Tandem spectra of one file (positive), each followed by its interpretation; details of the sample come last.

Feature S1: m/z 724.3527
79.055 / 0.24 C6H7+; 91.054 / 0.27 C7H7+; 93.070 / 1.00 C7H9+; 107.049 / 0.22 C7H7O+; 121.101 / 0.78 C9H13+; 131.049 / 0.27 C9H7O+; 137.059 / 0.75 C8H9O2+; 149.096 / 0.19 C10H13O+; 151.075 / 0.26 C9H11O2+; 161.059 / 0.46 C10H9O2+; 163.075 / 0.29 C10H11O2+; 189.090 / 0.31 C12H13O2+; 295.059 / 0.36 C17H11O5+; 323.054 / 0.28 C18H11O6+
Interpretation: Ion formula probably C36H54NO14+. Collision energy 27.5.

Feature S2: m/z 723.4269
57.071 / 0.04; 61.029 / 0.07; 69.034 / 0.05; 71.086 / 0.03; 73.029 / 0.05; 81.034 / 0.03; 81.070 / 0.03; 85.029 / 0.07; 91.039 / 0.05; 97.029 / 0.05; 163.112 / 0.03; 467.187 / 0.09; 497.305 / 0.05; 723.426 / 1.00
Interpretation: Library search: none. Formula: undetermined. Low-mass fragments fit 163.112 C11H15O+, 97.029 C5H5O2+, 91.039 C3H7O3+, 85.029 C4H5O2+, 81.070 C6H9+, 81.034 C5H5O+, 73.029 C3H5O2+, 71.086 C5H11+, 69.034 C4H5O+. Collision energy 27.5.

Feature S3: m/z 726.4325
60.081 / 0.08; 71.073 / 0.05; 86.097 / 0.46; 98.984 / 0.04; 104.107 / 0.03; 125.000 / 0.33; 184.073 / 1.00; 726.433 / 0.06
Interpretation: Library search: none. Formula candidates: C38H65NO10P+ (score 0.66, explains 84%); C43H61NNaO7+ (score 0.16, explains 84%). If right, neutral C38H64NO10P, [M+H]+. Assuming C38H65NO10P+: peaks explained: 184.073 C5H15NO4P+, 125.000 C2H6O4P+, 98.984 H4O4P+, 86.097 C5H12N+, 60.081 C3H10N+. Collision energy 27.5.

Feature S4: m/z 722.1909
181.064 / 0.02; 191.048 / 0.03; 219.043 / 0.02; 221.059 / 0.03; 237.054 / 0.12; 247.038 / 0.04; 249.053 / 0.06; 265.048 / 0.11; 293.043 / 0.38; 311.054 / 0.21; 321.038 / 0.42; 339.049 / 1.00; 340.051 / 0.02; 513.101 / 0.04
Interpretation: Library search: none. Formula: undetermined. Collision energy 27.5.

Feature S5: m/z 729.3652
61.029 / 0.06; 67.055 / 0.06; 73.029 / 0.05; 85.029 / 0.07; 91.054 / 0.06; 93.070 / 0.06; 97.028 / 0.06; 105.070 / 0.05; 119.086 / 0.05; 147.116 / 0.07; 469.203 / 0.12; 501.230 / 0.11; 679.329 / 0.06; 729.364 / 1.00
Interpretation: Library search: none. Formula candidates: C34H58NaO15+ (score 0.30, explains 85%). Low-mass fragments fit 147.116 C11H15+, 119.086 C9H11+, 105.070 C8H9+, 97.028 C5H5O2+, 93.070 C7H9+, 91.054 C7H7+, 85.029 C4H5O2+, 73.029 C3H5O2+. Commonly read as 91.054 (benzyl or tropylium), though other structures fit. Collision energy 27.5.

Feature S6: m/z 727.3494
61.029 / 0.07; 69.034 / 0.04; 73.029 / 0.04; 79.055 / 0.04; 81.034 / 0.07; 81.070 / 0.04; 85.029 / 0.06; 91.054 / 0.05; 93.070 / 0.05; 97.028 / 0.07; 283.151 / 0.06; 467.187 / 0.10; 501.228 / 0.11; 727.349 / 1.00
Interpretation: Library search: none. Formula: undetermined. Low-mass fragments fit 97.028 C5H5O2+, 93.070 C7H9+, 91.054 C7H7+, 85.029 C4H5O2+, 81.070 C6H9+, 81.034 C5H5O+, 79.055 C6H7+, 73.029 C3H5O2+. Commonly read as 91.054 (benzyl or tropylium), though other structures fit. Collision energy 27.5.

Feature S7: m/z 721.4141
67.055 / 0.60 C5H7+; 69.070 / 0.46 C5H9+; 79.055 / 0.52 C6H7+; 81.034 / 0.92 C5H5O+; 81.070 / 0.67 C6H9+; 91.054 / 0.83 C7H7+; 93.070 / 0.47 C7H9+; 95.049 / 0.38 C6H7O+; 105.070 / 1.00 C8H9+; 119.085 / 0.43 C9H11+; 133.101 / 0.38 C10H13+; 275.200 / 0.50 C18H27O2+; 541.349 / 0.61; 703.402 / 0.52 C39H59O11+ loss of H2O
Interpretation: Likely formula C39H60O12 ([M+H]+, ion C39H61O12+). Collision energy 27.5.

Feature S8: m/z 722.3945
55.055 / 0.16 C4H7+; 57.034 / 0.15 C3H5O+; 67.055 / 0.19 C5H7+; 79.055 / 0.21 C6H7+; 81.034 / 0.61 C5H5O+; 81.070 / 0.22 C6H9+; 83.086 / 0.20 C6H11+; 91.054 / 0.20 C7H7+; 93.070 / 0.22 C7H9+; 95.049 / 0.24 C6H7O+; 267.158 / 0.25 C15H23O4+; 283.153 / 0.16 C15H23O5+; 457.257 / 0.22; 475.268 / 1.00
Interpretation: Ion formula probably C34H60NO15+. Collision energy 27.5.

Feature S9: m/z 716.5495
55.055 / 0.08 C4H7+; 57.071 / 0.48 C4H9+; 69.070 / 0.04 C5H9+; 71.086 / 0.37 C5H11+; 73.065 / 0.13 C4H9O+; 81.070 / 0.05 C6H9+; 83.086 / 0.08 C6H11+; 85.101 / 0.24 C6H13+; 87.044 / 0.11 C4H7O2+; 89.060 / 1.00 C4H9O2+; 133.086 / 0.33 C6H13O3+; 177.112 / 0.16 C8H17O4+; 285.278 / 0.08 C18H37O2+; 716.545 / 0.14 C36H78NO12+ (precursor)
Interpretation: [M+NH4]+ of C36H74O12; a weak lead is CCCCCCCCCCCCCCOCCOCCOCCOCCOCCOCCOCCOCCOCCOCCOCCO or something close to it. Class: Organooxygen compounds. Collision energy 27.5.
Candidates for C36H74O12 [M+NH4]+, with the chance of each: CCCCCCCCCCCCCCOCCOCCOCCOCCOCCOCCOCCOCCOCCOCCOCCO 0.56 | not listed 0.44

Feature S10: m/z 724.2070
205.064 / 0.05 C15H9O+; 221.059 / 0.31 C15H9O2+; 223.075 / 0.07 C15H11O2+; 239.069 / 0.07 C15H11O3+; 249.054 / 0.42 C16H9O3+; 251.069 / 0.08 C16H11O3+; 267.065 / 0.09 C16H11O4+; 277.049 / 0.19 C17H9O4+; 279.064 / 0.05 C17H11O4+; 295.059 / 1.00 C17H11O5+; 305.043 / 0.04; 313.068 / 0.04; 323.054 / 0.81 C18H11O6+; 341.064 / 0.05 C18H13O7+
Interpretation: [M+NH4]+ of C32H34O18; a weak lead is O=C(C=Cc1ccc(O)c2c1C(C(=O)OC1CC(O)(C(=O)O)CC(O)C1O)C(c1ccc(O)c(O)c1)O2)OC1CC(O)(C(=O)O)CC(O)C1O or something close to it. Collision energy 27.5.
Candidates for C32H34O18 [M+NH4]+, with the chance of each: O=C(OC1CC(O)(C(=O)O)CC(O)C1O)C1=Cc2cc(O)c(O)cc2C(c2ccc(O)c(O)c2)C1C(=O)OC1CC(O)(C(=O)O)CC(O)C1O 0.13 | O=C(C=Cc1ccc(O)c2c1C(C(=O)OC1CC(O)(C(=O)O)CC(O)C1O)C(c1ccc(O)c(O)c1)O2)OC1CC(O)(C(=O)O)CC(O)C1O 0.06 | O=C(C=Cc1cc(O)c2c(c1)C(C(=O)OC1CC(O)(C(=O)O)CC(O)C1O)C(c1ccc(O)c(O)c1)O2)OC1CC(O)(C(=O)O)CC(O)C1O 0.05 | not listed 0.76

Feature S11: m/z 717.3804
61.029 / 0.08 C2H5O2+; 67.055 / 0.09 C5H7+; 69.034 / 0.05 C4H5O+; 73.029 / 0.06 C3H5O2+; 79.055 / 0.08 C6H7+; 81.070 / 0.08 C6H9+; 85.029 / 0.09 C4H5O2+; 91.039 / 0.05 C3H7O3+; 91.054 / 0.06 C7H7+; 93.070 / 0.08 C7H9+; 95.086 / 0.05 C7H11+; 97.028 / 0.07 C5H5O2+; 519.291 / 0.09 C27H44NaO8+; 717.380 / 1.00 C37H58NaO12+ (precursor)
Interpretation: Likely formula C37H58O12 ([M+Na]+, ion C37H58NaO12+). Collision energy 27.5.

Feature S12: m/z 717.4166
55.055 / 0.05 C4H7+; 61.029 / 0.08 C2H5O2+; 67.055 / 0.08 C5H7+; 79.055 / 0.07 C6H7+; 81.070 / 0.08 C6H9+; 85.029 / 0.06 C4H5O2+; 93.070 / 0.10 C7H9+; 95.086 / 0.05 C7H11+; 107.085 / 0.06 C8H11+; 135.116 / 0.06 C10H15+; 283.153 / 0.08 C15H23O5+; 311.257 / 0.06 C19H35O3+; 439.193 / 0.10 C20H32NaO9+; 717.416 / 1.00 C38H62NaO11+ (precursor)
Interpretation: Likely formula C38H62O11 ([M+Na]+, ion C38H62NaO11+). Collision energy 27.5.

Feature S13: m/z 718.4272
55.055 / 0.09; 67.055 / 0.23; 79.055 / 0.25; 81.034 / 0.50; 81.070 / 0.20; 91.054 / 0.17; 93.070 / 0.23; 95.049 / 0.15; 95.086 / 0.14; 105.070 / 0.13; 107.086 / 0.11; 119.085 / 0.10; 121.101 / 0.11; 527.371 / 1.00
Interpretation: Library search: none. Formula candidates: C36H65NO11P+ (score 0.62, explains 90%). If right, neutral C36H64NO11P, [M+H]+. Assuming C36H65NO11P+: assigned ions: 121.101 C9H13+, 119.085 C9H11+, 107.086 C8H11+, 105.070 C8H9+, 95.086 C7H11+, 95.049 C6H7O+, 93.070 C7H9+, 91.054 C7H7+, 81.070 C6H9+, 81.034 C5H5O+, 79.055 C6H7+, 67.055 C5H7+, 55.055 C4H7+. Collision energy 27.5.

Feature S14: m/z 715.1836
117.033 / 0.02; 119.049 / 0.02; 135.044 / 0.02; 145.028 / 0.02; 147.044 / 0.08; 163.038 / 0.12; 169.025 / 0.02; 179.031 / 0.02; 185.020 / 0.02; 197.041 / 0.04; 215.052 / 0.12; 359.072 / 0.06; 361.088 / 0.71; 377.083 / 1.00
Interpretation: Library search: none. Formula candidates: C32H36NaO17+ (score 0.79, explains 95%). If right, neutral C32H36O17, [M+Na]+. Assuming C32H36NaO17+: assigned ions: 377.083 C16H18NaO9+, 361.088 C16H18NaO8+, 215.052 C7H12NaO6+, 197.041 C7H10NaO5+, 163.038 C9H7O3+, 147.044 C9H7O2+. Collision energy 27.5.

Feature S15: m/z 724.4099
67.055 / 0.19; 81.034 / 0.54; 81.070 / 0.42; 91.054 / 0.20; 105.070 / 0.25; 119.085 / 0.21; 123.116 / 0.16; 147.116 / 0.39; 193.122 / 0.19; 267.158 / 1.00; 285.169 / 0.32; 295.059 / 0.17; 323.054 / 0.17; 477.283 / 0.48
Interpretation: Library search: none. Formula candidates: C34H62NO15+ (score 0.70, explains 89%). If right, neutral C34H58O15, [M+NH4]+. Assuming C34H62NO15+: fragments: 323.054 C18H11O6+, 295.059 C17H11O5+, 285.169 C15H25O5+, 267.158 C15H23O4+, 193.122 C12H17O2+, 147.116 C11H15+, 123.116 C9H15+, 119.085 C9H11+, 105.070 C8H9+, 91.054 C7H7+, 81.070 C6H9+, 81.034 C5H5O+, 67.055 C5H7+. Collision energy 27.5.

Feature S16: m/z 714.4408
67.055 / 0.57 C5H7+; 79.055 / 0.49 C6H7+; 81.070 / 1.00 C6H9+; 91.054 / 0.34 C7H7+; 93.070 / 0.47 C7H9+; 95.086 / 0.39 C7H11+; 105.070 / 0.40 C8H9+; 119.085 / 0.36 C9H11+; 121.101 / 0.34 C9H13+; 147.116 / 0.61 C11H15+; 267.158 / 0.36 C15H23O4+; 285.169 / 0.62 C15H25O5+; 307.225 / 0.45 C19H31O3+; 517.351 / 0.48 C31H49O6+
Interpretation: Ion formula probably C37H64NO12+. Collision energy 27.5.

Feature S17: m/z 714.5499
55.055 / 0.12 C4H7+; 67.055 / 0.15 C5H7+; 69.070 / 0.12 C5H9+; 79.055 / 0.15 C6H7+; 81.070 / 0.14 C6H9+; 82.066 / 0.11 C5H8N+; 91.055 / 0.12 C7H7+; 93.070 / 0.15 C7H9+; 94.065 / 0.26 C6H8N+; 95.073 / 0.14; 95.086 / 0.11 C7H11+; 262.252 / 1.00 C18H32N+; 516.476 / 0.30 C34H62NO2+; 534.486 / 0.19 C34H64NO3+
Interpretation: A weak lead: HexCer 34:2;O3, C40H75NO9, [M+H]+. Collision energy 27.5.

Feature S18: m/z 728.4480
60.081 / 0.09 C3H10N+; 71.073 / 0.04; 86.097 / 0.45 C5H12N+; 98.984 / 0.04 H4O4P+; 104.107 / 0.03; 125.000 / 0.33 C2H6O4P+; 184.073 / 1.00 C5H15NO4P+; 728.447 / 0.10 C38H67NO10P+ (precursor)
Interpretation: A weak lead: PS 32:4, C38H66NO10P, [M+H]+. Collision energy 27.5.

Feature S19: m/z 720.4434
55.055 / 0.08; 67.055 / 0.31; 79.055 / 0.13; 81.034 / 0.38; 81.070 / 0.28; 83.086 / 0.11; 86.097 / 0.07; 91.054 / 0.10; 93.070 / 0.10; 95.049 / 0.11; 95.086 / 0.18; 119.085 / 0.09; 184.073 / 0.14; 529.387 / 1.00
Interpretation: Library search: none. Formula: undetermined. Low-mass fragments fit 119.085 C9H11+, 95.086 C7H11+, 95.049 C6H7O+, 93.070 C7H9+, 91.054 C7H7+, 86.097 C5H12N+, 83.086 C6H11+, 81.070 C6H9+, 81.034 C5H5O+, 79.055 C6H7+. Collision energy 27.5.

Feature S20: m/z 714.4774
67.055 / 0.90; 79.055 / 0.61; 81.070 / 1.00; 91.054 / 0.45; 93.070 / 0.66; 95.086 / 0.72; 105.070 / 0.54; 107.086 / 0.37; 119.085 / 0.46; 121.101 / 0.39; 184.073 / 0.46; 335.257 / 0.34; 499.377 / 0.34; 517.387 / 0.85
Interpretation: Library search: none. Formula: undetermined. Low-mass fragments fit 121.101 C9H13+, 119.085 C9H11+, 107.086 C8H11+, 105.070 C8H9+, 95.086 C7H11+, 93.070 C7H9+, 91.054 C7H7+, 81.070 C6H9+, 79.055 C6H7+. Commonly read as 91.054 (benzyl or tropylium), though other structures fit. Collision energy 27.5.

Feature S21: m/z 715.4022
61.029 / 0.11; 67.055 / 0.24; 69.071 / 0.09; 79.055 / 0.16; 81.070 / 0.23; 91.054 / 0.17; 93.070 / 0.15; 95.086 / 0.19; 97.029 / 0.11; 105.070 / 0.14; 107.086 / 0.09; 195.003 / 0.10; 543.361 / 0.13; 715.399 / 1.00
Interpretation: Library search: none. Formula: undetermined. Low-mass fragments fit 107.086 C8H11+, 105.070 C8H9+, 97.029 C5H5O2+, 95.086 C7H11+, 93.070 C7H9+, 91.054 C7H7+, 79.055 C6H7+. Commonly read as 91.054 (benzyl or tropylium), though other structures fit. Collision energy 27.5.

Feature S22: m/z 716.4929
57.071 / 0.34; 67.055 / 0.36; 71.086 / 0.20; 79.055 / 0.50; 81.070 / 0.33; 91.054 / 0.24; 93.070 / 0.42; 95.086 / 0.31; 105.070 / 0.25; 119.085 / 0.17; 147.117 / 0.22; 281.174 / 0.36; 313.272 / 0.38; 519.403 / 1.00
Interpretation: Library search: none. Formula: undetermined. Low-mass fragments fit 147.117 C11H15+, 119.085 C9H11+, 105.070 C8H9+, 95.086 C7H11+, 93.070 C7H9+, 91.054 C7H7+, 81.070 C6H9+, 79.055 C6H7+, 71.086 C5H11+. Commonly read as 91.054 (benzyl or tropylium), though other structures fit. Collision energy 27.5.

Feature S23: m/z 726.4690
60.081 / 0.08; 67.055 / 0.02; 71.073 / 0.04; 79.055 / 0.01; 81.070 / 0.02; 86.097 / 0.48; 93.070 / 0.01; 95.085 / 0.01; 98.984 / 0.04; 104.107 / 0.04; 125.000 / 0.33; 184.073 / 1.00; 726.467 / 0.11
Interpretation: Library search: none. Formula candidates: C39H69NO9P+ (score 0.52, explains 92%). If right, neutral C39H68NO9P, [M+H]+. Assuming C39H69NO9P+: assigned ions: 184.073 C5H15NO4P+, 125.000 C2H6O4P+, 86.097 C5H12N+, 60.081 C3H10N+. Collision energy 27.5.

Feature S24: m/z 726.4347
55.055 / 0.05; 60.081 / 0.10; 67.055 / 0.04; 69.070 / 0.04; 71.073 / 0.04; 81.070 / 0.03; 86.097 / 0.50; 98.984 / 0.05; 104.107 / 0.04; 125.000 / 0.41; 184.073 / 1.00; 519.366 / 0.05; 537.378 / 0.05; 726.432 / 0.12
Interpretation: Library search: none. Formula candidates: C38H65NO10P+ (score 0.10, explains 84%). Low-mass fragments fit 86.097 C5H12N+. Collision energy 27.5.

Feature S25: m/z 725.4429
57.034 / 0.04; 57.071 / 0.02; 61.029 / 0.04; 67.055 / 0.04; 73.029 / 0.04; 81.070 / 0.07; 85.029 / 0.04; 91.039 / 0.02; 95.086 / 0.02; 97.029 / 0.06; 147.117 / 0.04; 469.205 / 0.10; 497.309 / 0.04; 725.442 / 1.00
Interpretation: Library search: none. Formula candidates: C43H65O7S+ (score 0.32, explains 72%). Low-mass fragments fit 147.117 C11H15+, 97.029 C5H5O2+, 95.086 C7H11+, 91.039 C3H7O3+, 85.029 C4H5O2+, 81.070 C6H9+, 73.029 C3H5O2+. Collision energy 27.5.

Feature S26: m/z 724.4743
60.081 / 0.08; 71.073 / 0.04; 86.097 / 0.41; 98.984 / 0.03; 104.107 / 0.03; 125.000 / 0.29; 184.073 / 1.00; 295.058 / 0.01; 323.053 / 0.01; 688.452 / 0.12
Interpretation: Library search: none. Formula candidates: C36H71NO11P+ (score 0.54, explains 92%). Assuming C36H71NO11P+: fragments: 688.452 C36H67NO9P+, 184.073 C5H15NO4P+, 125.000 C2H6O4P+, 86.097 C5H12N+, 60.081 C3H10N+. Losses from the precursor: 2 H2O to 688.452. Collision energy 27.5.

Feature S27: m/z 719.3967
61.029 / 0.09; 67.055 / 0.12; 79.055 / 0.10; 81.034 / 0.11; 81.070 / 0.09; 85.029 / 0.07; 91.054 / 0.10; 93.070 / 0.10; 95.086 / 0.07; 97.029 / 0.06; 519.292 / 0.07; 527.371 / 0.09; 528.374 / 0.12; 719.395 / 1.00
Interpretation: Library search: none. Formula: undetermined. Low-mass fragments fit 97.029 C5H5O2+, 95.086 C7H11+, 93.070 C7H9+, 91.054 C7H7+, 85.029 C4H5O2+, 81.070 C6H9+, 81.034 C5H5O+, 79.055 C6H7+. Commonly read as 91.054 (benzyl or tropylium), though other structures fit. Collision energy 27.5.

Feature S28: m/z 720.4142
67.055 / 0.26 C5H7+; 79.055 / 0.42 C6H7+; 81.034 / 0.65 C5H5O+; 81.070 / 0.23 C6H9+; 91.054 / 0.35 C7H7+; 93.070 / 0.35 C7H9+; 95.049 / 0.25 C6H7O+; 95.086 / 0.14 C7H11+; 105.070 / 0.27 C8H9+; 119.085 / 0.20 C9H11+; 147.116 / 0.21 C11H15+; 267.158 / 0.35 C15H23O4+; 281.174 / 0.18 C16H25O4+; 473.288 / 1.00
Interpretation: Ion formula probably C35H62NO14+. Collision energy 27.5.

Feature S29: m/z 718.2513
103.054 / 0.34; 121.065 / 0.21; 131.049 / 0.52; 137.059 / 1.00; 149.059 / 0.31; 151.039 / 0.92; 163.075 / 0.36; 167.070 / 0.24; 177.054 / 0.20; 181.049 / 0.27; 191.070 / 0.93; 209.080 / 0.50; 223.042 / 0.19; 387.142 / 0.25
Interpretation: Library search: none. Formula candidates: C29H45NNaO18+ (score 0.56, explains 100%). If right, neutral C29H45NO18, [M+Na]+. Assuming C29H45NNaO18+: peaks explained: 387.142 C19H24NaO7+, 223.042 C5H12NaO8+, 209.080 C11H13O4+, 191.070 C11H11O3+, 181.049 C9H9O4+, 177.054 C10H9O3+, 167.070 C9H11O3+, 163.075 C10H11O2+, 151.039 C8H7O3+, 149.059 C9H9O2+, 137.059 C8H9O2+, 131.049 C9H7O+, 121.065 C8H9O+, 103.054 C8H7+. Collision energy 27.5.

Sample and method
Species named by the depositors: Nerium oleander
Instrument: Q Exactive
Study: Reference metabolome of Nerium oleander, several tissues, redundant spectra removed
